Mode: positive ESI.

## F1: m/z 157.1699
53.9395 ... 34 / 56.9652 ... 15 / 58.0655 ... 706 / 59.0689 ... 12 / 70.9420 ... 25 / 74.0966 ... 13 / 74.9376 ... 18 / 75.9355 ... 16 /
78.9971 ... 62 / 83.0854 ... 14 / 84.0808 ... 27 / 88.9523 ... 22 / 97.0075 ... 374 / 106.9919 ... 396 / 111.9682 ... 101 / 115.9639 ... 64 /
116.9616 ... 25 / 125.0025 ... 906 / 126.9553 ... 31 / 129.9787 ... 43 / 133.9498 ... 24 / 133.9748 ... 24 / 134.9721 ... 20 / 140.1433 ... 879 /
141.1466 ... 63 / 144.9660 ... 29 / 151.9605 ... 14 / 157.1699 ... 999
Ion formula C9H21N2+; adduct and structure open. RT 0.3 min.

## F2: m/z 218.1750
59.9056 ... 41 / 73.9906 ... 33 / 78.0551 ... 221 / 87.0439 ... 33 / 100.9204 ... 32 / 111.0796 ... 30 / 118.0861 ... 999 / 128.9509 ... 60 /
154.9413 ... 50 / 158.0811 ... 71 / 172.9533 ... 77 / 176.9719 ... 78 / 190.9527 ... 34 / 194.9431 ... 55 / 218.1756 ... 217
C11H24NO3+; most likely C11H23NO3 as [M+H]+. No structure assigned. Confidence 0.89. RT 0.4 min.
Fragment ions: 218.1756 C11H24NO3+ precursor; 118.0861 C5H12NO2+ loss of C6H12O; 78.0551 C2H8NO2+ loss of C9H16O

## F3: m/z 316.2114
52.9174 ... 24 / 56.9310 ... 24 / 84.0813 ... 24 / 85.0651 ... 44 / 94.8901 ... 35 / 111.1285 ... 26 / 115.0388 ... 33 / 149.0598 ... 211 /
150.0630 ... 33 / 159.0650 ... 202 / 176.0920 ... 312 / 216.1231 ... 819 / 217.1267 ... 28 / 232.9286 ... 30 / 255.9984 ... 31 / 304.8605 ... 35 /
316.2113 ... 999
[M+H]+ of C16H29NO5; best candidate, uncertain: COC(=O)CCC(=O)OCCN1C(C)(C)CC(O)CC1(C)C. Confidence 0.62. RT 1.4 min.
Structure candidates for C16H29NO5 [M+H]+, most likely first: COC(=O)CCC(=O)OCCN1C(C)(C)CC(O)CC1(C)C: 0.62; C=C(CC(=O)OC)OOCCN1C(C)(C)CC(O)CC1(C)C: 0.06; COC(=O)CCC(=O)OCCN1C(C)(C)CCC(O)C1(C)C: 0.03; none of these: 0.29
Fragment ions: 316.2113 C16H30NO5+ precursor; 216.1231 C10H18NO4+ loss of C6H12O; 176.0920 C7H14NO4+ loss of C9H16O; 159.0650 C7H11O4+ loss of C9H19NO; 149.0598 C9H9O2+ loss of C7H21NO3; 85.0651 C5H9O+

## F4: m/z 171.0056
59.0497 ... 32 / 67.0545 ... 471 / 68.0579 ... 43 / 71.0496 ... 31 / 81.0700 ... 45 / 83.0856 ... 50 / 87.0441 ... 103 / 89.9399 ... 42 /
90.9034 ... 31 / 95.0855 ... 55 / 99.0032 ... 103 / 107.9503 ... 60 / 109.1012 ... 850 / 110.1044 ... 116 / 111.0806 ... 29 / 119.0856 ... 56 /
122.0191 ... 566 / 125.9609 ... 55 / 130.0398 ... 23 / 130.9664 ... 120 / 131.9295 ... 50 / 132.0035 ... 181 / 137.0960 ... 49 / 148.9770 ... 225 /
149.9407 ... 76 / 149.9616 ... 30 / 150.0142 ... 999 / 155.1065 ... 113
Best ion formula, uncertain: C8H4NaO3+. This ion alone may not settle the call. Some main peaks are unassigned, so the spectrum may be mixed. RT 2.7 min.

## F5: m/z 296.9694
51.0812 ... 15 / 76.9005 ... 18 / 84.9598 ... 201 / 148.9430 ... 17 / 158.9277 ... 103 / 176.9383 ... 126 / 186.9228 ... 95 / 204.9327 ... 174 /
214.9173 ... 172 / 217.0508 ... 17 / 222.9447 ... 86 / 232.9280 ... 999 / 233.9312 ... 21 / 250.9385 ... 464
Likely inorganic or metal-containing ion. Confidence 0.80. RT 2.8 min.

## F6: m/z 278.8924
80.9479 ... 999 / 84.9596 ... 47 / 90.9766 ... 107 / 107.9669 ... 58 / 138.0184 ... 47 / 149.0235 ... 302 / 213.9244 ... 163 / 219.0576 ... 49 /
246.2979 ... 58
Likely inorganic or metal-containing ion. Confidence 0.80. RT 4.4 min.

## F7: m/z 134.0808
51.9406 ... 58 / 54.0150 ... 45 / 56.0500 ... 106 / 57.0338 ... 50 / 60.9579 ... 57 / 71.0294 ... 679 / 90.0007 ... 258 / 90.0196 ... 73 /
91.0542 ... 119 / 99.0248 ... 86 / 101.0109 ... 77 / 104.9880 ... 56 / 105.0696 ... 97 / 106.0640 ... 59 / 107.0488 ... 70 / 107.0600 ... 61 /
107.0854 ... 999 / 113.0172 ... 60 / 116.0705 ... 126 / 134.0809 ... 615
Losses from the precursor: H2O to 116.0705. No confident formula. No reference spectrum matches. RT 4.6 min.

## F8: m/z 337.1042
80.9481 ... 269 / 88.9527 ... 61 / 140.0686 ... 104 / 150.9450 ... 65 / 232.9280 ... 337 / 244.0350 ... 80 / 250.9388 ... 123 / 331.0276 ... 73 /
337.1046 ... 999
Best ion formula, uncertain: C18H18NaO5+. This ion alone may not settle the call. RT 4.7 min.

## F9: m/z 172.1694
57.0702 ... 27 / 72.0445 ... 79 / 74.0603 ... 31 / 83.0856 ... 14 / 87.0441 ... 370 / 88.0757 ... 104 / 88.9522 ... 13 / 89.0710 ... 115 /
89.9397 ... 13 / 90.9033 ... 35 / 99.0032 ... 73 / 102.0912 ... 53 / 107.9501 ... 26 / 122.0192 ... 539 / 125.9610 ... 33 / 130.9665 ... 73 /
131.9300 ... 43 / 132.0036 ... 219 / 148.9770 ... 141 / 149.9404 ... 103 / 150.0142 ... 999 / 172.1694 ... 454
Best ion formula, uncertain: C10H22NO+. This spectrum alone may not be enough to confirm it. Some main peaks are unassigned, so the spectrum may be mixed. RT 5.1 min.

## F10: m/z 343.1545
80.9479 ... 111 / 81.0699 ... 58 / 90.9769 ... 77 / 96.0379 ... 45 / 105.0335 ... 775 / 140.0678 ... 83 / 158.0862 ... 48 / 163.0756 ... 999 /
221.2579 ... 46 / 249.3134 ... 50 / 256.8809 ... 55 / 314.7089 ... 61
Ranked ion formulas (unconfirmed): C20H23O5+ 0.60. If C20H23O5+: peaks explained: 163.0756 C10H11O2+, 105.0335 C7H5O+, 81.0699 C6H9+. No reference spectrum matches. RT 6.5 min.

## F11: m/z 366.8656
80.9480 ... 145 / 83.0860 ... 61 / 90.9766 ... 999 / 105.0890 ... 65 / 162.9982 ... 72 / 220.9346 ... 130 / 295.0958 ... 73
Likely inorganic or metal-containing ion. Confidence 0.80. RT 6.9 min.

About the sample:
Instrument: Q Exactive
Run details: run type: blank
Data set: SEED - Fpr1
Tags: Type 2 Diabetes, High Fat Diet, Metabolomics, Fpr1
